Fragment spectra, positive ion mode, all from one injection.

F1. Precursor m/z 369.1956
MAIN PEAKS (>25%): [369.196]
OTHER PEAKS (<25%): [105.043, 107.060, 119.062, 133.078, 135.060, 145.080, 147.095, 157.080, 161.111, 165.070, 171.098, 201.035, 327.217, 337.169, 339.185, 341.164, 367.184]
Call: Mass differences fit C2H4 to 341.164, CH2O to 339.185, CH4O to 337.169. Low-mass fragments fit 165.070 C13H9+. It comes off at 295 s.

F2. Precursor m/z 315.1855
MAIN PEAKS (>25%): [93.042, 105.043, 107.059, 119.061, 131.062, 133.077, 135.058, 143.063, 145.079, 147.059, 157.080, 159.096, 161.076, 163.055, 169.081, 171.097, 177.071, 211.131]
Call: Low-mass fragments fit 119.061 C7H7N2+. It comes off at 296 s.

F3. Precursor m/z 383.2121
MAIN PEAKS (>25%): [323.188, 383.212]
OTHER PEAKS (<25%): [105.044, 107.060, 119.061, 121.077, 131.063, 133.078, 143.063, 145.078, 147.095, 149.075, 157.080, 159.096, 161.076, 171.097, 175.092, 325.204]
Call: Low-mass fragments fit 119.061 C7H7N2+, 107.060 C6H7N2+. It comes off at 289 s.

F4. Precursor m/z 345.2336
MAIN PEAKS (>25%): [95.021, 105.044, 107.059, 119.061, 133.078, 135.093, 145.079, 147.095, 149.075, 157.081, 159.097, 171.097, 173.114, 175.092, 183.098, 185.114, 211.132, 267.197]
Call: No confident match or formula. It comes off at 264 s.

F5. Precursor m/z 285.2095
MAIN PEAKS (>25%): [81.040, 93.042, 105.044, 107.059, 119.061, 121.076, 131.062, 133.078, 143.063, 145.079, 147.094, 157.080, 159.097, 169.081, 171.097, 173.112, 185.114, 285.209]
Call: Low-mass fragments fit 119.061 C7H7N2+. It comes off at 296 s.

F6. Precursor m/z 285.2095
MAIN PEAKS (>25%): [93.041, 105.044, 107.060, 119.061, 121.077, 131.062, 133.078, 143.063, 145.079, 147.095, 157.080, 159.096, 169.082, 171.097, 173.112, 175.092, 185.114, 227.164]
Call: Low-mass fragments fit 119.061 C7H7N2+. It comes off at 266 s.

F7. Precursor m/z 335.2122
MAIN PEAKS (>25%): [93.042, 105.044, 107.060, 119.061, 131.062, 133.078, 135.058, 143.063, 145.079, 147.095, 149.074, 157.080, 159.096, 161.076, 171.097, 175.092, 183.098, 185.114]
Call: Low-mass fragments fit 119.061 C7H7N2+. It comes off at 258 s.

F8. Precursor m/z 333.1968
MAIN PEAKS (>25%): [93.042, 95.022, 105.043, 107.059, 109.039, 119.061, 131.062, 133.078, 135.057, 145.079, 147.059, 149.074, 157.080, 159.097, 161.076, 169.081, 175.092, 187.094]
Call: Low-mass fragments fit 119.061 C7H7N2+. It comes off at 263 s.

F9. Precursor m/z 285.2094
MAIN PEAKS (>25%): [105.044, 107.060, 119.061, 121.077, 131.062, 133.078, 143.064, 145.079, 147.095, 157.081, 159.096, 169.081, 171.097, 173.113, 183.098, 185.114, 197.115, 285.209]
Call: Low-mass fragments fit 119.061 C7H7N2+. It comes off at 297 s.

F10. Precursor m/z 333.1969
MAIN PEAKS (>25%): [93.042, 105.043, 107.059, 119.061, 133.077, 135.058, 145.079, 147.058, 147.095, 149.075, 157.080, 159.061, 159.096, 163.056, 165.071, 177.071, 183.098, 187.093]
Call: Not annotated. It comes off at 298 s.

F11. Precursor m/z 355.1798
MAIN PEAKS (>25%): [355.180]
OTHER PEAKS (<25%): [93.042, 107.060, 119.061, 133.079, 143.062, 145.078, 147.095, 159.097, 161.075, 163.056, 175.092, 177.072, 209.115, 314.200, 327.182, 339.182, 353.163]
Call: Low-mass fragments fit 119.061 C7H7N2+. It comes off at 264 s.

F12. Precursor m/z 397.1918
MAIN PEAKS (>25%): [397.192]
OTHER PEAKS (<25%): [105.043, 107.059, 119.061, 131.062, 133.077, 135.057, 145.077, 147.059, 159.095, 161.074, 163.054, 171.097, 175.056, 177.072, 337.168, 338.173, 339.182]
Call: Unassigned. It comes off at 264 s.

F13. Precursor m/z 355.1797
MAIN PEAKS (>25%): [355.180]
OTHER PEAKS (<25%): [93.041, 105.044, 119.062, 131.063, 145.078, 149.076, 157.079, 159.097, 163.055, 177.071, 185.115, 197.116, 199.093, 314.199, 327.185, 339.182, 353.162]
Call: Mass differences fit CO to 327.185. Low-mass fragments fit 163.055 C13H7+, 105.044 C6H5N2+. It comes off at 265 s.

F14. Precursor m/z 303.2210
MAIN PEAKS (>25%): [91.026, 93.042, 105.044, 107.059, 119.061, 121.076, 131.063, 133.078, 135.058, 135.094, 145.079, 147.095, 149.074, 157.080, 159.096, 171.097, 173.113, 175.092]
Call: Not annotated. It comes off at 297 s.

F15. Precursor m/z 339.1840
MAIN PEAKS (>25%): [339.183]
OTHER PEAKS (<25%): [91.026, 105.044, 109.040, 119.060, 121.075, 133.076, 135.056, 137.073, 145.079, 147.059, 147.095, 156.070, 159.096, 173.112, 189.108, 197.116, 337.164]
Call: Low-mass fragments fit 119.060 C7H7N2+, 109.040 C5H5N2O+, 105.044 C6H5N2+. It comes off at 274 s.

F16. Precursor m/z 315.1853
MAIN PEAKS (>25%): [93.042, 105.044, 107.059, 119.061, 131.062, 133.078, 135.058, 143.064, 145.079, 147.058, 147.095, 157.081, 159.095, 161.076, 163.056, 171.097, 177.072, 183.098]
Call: Low-mass fragments fit 119.061 C7H7N2+. It comes off at 290 s.

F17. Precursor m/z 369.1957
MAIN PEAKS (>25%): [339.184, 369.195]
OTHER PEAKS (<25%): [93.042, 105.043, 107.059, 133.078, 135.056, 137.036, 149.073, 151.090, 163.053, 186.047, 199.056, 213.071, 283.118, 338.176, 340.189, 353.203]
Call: Mass differences fit CH2O to 339.184. It comes off at 266 s.

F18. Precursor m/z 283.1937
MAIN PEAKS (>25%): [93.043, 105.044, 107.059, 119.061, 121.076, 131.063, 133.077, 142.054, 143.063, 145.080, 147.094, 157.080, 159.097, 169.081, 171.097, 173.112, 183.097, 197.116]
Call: Low-mass fragments fit 119.061 C7H7N2+. It comes off at 293 s.

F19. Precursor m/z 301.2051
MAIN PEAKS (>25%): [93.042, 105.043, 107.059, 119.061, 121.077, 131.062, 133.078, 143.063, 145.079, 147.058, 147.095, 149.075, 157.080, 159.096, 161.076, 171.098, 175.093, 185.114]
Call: No confident match or formula. It comes off at 288 s.

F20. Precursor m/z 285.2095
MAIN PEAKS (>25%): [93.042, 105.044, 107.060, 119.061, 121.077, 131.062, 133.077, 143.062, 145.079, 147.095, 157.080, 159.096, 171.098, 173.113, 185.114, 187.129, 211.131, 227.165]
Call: No annotation. It comes off at 258 s.

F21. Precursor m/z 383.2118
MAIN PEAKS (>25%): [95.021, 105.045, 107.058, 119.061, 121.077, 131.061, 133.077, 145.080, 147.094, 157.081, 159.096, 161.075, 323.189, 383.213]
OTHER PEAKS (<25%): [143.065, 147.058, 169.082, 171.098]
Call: Mass differences fit C2H4O2 to 323.189. Low-mass fragments fit 119.061 C7H7N2+, 105.045 C6H5N2+. It comes off at 291 s.

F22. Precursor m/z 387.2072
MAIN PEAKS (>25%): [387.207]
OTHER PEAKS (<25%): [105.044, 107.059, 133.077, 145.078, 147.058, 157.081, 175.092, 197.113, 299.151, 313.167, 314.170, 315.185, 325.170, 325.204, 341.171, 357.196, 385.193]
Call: Mass differences fit CH2O to 357.196. It comes off at 258 s.

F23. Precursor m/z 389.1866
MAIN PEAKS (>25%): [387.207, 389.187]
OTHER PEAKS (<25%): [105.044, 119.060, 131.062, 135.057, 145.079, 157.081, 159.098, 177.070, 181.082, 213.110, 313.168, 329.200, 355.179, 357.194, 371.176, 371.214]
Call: Tentative composition C24H25N2O3+. A better scan would help confirm this. It comes off at 259 s.

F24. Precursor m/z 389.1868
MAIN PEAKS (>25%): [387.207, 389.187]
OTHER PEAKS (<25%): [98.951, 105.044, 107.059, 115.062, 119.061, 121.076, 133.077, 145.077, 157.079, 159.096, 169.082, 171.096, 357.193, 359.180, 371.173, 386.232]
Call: Tentative composition C24H25N2O3+. A better scan would help confirm this. It comes off at 265 s.

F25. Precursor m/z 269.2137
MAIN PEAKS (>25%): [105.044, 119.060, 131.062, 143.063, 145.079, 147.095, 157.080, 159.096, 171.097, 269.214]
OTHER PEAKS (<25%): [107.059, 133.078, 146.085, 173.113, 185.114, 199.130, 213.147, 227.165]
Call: Mass differences fit C3H6 to 227.165. It comes off at 289 s.

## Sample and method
Source: Sarcophyton glaucum
MS platform: maXis
Study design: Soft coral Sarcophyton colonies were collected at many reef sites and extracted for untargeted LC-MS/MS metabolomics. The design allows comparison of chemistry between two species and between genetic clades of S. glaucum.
Genotype: clade D
Latitude and longitude as deposited: 7.83 N, 134.52 E
Extract: dichloromethane-methanol (1:1)
Method: C18 reverse phase, ESI positive, maXis
Material: soft coral tissue, dried
Title: Sarcophyton coral samples from Palau
Repository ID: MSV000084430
